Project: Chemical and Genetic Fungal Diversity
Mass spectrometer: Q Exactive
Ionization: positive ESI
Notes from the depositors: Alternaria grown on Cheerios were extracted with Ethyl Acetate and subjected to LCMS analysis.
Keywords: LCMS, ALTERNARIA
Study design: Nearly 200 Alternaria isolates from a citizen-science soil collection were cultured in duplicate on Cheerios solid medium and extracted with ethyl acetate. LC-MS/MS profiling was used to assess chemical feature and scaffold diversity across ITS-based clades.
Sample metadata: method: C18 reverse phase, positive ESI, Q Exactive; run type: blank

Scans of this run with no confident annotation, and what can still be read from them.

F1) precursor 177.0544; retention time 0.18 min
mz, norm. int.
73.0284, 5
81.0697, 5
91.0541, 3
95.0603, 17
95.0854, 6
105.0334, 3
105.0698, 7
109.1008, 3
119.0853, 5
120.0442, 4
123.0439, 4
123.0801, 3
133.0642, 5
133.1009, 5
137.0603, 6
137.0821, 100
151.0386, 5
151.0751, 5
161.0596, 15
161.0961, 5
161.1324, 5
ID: Best ion formula, uncertain: C10H9O3+. Much of the strong signal is not assigned to this ion.

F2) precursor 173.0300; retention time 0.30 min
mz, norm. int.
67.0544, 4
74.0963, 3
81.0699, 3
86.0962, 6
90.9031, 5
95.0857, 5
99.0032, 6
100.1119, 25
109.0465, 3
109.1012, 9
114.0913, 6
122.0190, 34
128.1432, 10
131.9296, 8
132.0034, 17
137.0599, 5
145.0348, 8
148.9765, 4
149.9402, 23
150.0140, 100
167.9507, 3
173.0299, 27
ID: No formula scored well. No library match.

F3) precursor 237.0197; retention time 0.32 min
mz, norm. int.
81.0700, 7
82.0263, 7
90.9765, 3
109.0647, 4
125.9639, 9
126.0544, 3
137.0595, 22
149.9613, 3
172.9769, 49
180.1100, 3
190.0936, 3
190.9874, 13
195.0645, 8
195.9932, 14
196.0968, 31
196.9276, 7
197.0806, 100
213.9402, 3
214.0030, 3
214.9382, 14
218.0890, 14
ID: Probably not a sample metabolite as such: iron adduct ion, FeC8H11N3O2+.

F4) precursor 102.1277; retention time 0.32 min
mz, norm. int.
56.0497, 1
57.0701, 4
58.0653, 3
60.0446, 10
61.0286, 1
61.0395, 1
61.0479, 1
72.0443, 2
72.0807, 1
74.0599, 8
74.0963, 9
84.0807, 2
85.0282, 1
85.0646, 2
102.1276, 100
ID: Ion formula C6H16N+; adduct and structure open.

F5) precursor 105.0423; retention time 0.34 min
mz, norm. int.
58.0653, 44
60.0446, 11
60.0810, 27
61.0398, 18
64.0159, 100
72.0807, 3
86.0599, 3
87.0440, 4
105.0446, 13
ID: Fragments with one fitting formula: 60.0446 C2H6NO+. No formula scored well. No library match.

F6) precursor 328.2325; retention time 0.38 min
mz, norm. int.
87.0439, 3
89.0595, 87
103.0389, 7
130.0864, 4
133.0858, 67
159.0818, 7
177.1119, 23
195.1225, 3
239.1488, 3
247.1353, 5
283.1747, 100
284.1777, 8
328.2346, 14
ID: Tentatively CCOCCOCCOCCOCCOCCOCCO (C14H30O7, [M+NH4]+). Class: Organooxygen compounds.
Candidates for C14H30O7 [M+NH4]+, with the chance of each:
- CCOCCOCCOCCOCCOCCOCCO 0.62
- none of these 0.38
Annotated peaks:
- 89.0595: C4H9O2+
- 103.0389: C4H7O3+
- 133.0858: C6H13O3+
- 177.1119: C8H17O4+
- 283.1747: C12H27O7+
- 328.2346: C14H34NO7+ (precursor)

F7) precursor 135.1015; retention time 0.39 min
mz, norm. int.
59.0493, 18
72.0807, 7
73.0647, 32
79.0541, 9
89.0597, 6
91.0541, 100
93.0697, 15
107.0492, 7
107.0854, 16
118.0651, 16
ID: Ion formula C6H15O3+; adduct and structure open.

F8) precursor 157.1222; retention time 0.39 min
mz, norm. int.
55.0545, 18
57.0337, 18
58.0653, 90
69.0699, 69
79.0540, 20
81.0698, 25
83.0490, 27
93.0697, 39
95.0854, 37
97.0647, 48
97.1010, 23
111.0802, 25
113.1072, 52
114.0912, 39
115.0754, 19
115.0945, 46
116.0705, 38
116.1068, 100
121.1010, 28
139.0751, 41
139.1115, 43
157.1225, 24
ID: Neutral losses: H2O to 139.1115, 2 H2O to 121.1010, C2H6O to 111.0802, C2H4O2 to 97.1010. Fragments with one fitting formula: 139.1115 C9H15O+, 116.1068 C6H14NO+, 115.0754 C6H11O2+, 114.0912 C6H12NO+, 113.1072 C6H13N2+, 111.0802 C7H11O+, 97.1010 C7H13+, 97.0647 C6H9O+, 95.0854 C7H11+, 83.0490 C5H7O+, 81.0698 C6H9+, 69.0699 C5H9+, 57.0337 C3H5O+, 55.0545 C4H7+. No formula scored well. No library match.

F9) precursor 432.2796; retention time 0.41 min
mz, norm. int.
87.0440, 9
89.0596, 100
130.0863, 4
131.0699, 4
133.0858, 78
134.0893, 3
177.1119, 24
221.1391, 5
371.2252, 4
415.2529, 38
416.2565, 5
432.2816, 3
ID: [M+NH4]+ of C18H38O10, probably Nonaethylene glycol, OCCOCCOCCOCCOCCOCCOCCOCCOCCO. Class: Organooxygen compounds.
Candidates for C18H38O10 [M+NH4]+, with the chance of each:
- Nonaethylene glycol, OCCOCCOCCOCCOCCOCCOCCOCCOCCO 0.88
- none of these 0.12
Annotated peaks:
- 87.0440: C4H7O2+
- 89.0596: C4H9O2+ from *CCOCCO
- 133.0858: C6H13O3+ from *CCOCCOCCO
- 177.1119: C8H17O4+ from *CCOCCOCCOCCO
- 415.2529: C18H39O10+
- 432.2816: C18H42NO10+ (precursor)

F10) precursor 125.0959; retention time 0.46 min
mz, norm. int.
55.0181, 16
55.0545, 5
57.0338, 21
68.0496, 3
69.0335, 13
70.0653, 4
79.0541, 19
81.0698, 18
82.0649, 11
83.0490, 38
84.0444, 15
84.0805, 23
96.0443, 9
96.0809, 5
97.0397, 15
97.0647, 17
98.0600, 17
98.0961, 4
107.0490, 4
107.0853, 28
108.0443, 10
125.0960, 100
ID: Neutral losses: H2O to 107.0853, C3H6 to 83.0490, C2H6O to 79.0541, C5H8 to 57.0338. Fragments with one fitting formula: 107.0853 C8H11+, 97.0647 C6H9O+, 96.0809 C6H10N+, 84.0805 C5H10N+, 83.0490 C5H7O+, 82.0649 C5H8N+, 81.0698 C6H9+, 79.0541 C6H7+, 70.0653 C4H8N+, 69.0335 C4H5O+, 68.0496 C4H6N+, 57.0338 C3H5O+, 55.0545 C4H7+, 55.0181 C3H3O+. Possible markers: 84.0805 (lysine or pipecolate immonium). No formula scored well. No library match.

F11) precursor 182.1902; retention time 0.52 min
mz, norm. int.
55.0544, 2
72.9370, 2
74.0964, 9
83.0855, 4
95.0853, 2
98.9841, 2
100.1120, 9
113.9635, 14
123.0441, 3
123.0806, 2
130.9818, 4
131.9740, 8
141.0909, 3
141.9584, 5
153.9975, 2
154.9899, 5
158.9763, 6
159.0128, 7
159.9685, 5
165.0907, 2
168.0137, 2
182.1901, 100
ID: Best ion formula, uncertain: C12H24N+.

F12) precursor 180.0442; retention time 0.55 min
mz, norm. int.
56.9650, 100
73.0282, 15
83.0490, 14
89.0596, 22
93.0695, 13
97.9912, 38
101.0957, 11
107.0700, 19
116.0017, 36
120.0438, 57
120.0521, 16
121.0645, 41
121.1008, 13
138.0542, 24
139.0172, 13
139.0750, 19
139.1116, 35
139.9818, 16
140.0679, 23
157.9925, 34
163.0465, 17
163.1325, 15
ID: Fragments with one fitting formula: 107.0700 C4H11O3+, 89.0596 C4H9O2+, 73.0282 C3H5O2+. Possible markers: 89.0596 (polyethylene glycol unit). No formula scored well. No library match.

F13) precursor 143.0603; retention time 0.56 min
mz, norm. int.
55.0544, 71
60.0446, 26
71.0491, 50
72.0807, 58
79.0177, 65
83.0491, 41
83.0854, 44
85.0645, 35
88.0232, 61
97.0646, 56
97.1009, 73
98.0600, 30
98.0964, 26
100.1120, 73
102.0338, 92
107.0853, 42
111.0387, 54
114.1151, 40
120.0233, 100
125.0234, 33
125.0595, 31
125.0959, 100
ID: Best ion formula, uncertain: C9H7N2+. Another ion of the same compound would help confirm this. Much of the strong signal is not assigned to this ion.

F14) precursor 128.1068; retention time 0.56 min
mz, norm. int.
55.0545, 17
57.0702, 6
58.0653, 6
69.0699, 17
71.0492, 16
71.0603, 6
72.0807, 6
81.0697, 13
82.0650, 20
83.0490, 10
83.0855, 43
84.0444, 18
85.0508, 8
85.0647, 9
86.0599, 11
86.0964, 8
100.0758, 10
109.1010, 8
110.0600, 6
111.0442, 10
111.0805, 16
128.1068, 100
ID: Ion C7H14NO+, likely [M+H]+ of C7H13NO; structure open.
Candidates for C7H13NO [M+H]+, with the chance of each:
- hept-3-enamide, CCCC=CCC(N)=O 0.07
- Cyclohexanecarboxamide, NC(=O)C1CCCCC1 0.03
- none of these 0.90
Annotated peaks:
- 55.0545: C4H7+
- 57.0702: C4H9+
- 58.0653: C3H8N+
- 69.0699: C5H9+
- 71.0492: C4H7O+
- 72.0807: C4H10N+
- 81.0697: C6H9+
- 82.0650: C5H8N+
- 83.0490: C5H7O+
- 83.0855: C6H11+
- 84.0444: C4H6NO+
- 85.0647: C5H9O+
- 86.0599: C4H8NO+
- 86.0964: C5H12N+
- 100.0758: C5H10NO+
- 111.0805: C7H11O+
- 128.1068: C7H14NO+ (precursor)

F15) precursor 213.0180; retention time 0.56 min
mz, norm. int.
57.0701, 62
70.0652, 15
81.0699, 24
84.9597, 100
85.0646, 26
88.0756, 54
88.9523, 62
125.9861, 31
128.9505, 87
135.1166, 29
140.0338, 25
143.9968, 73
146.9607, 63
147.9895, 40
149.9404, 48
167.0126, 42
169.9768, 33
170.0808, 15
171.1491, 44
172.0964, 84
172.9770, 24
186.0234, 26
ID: Probably not a sample metabolite as such: calcium adduct ion, CaC6H9N2O4+.

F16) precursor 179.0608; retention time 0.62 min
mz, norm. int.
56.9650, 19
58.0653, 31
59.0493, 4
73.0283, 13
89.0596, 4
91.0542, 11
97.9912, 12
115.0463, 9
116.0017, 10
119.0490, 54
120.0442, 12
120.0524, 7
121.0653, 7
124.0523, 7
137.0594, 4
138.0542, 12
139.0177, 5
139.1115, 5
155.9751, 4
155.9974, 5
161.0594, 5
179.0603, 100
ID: Fragments with one fitting formula: 91.0542 C7H7+, 58.0653 C3H8N+. Possible markers: 91.0542 (benzyl or tropylium). No formula scored well. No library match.

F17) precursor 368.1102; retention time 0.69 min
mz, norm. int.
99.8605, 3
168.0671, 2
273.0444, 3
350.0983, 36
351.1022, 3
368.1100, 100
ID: Ion C18H19NNaO6+, likely [M+Na]+ of C18H19NO6; structure open. Another ion of the same compound would help confirm this.
Annotated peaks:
- 350.0983: C18H17NNaO5+
- 368.1100: C18H19NNaO6+ (precursor)

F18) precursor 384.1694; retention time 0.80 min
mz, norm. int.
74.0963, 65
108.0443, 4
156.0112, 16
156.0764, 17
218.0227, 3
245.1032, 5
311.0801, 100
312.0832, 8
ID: Fragments with one fitting formula: 156.0764 C6H10N3O2+, 74.0963 C4H12N+. Formula candidates: C16H26N5O4S+ (86% of fragment height). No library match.

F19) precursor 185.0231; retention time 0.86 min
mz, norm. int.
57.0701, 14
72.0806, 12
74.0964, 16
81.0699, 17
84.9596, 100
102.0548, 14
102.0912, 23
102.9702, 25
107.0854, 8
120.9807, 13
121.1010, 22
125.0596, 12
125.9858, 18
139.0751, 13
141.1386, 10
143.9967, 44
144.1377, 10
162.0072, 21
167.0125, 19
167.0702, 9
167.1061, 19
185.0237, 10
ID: Best ion formula, uncertain: C11H5O3+. May be an in-source fragment. Much of the strong signal is not assigned to this ion.

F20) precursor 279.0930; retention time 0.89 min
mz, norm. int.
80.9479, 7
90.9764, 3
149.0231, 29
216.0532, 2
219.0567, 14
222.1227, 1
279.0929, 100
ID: Best ion formula, uncertain: C18H16OP+. A better scan would help confirm this.

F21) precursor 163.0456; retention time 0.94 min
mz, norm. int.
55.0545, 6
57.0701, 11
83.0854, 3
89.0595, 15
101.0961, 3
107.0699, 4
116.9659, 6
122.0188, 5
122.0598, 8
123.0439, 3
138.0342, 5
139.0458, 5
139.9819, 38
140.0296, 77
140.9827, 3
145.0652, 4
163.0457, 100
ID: Fragments with one fitting formula: 89.0595 C4H9O2+. Possible markers: 89.0595 (polyethylene glycol unit). No formula scored well. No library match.

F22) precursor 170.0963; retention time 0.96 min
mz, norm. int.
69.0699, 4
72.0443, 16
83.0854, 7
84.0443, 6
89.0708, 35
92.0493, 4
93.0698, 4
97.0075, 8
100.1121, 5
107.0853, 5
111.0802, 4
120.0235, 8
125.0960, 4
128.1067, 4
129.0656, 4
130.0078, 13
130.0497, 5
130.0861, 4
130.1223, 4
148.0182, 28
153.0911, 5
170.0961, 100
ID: Ion formula C12H12N+; adduct and structure open.
